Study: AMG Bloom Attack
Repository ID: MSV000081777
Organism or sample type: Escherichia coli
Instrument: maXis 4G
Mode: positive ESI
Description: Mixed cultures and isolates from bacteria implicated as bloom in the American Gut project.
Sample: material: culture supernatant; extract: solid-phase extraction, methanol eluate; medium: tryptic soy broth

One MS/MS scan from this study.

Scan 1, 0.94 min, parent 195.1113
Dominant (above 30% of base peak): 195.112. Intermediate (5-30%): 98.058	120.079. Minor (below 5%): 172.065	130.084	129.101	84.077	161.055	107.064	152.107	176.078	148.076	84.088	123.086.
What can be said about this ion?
The ion is C10H15N2O2+. This scan alone may not settle the call.
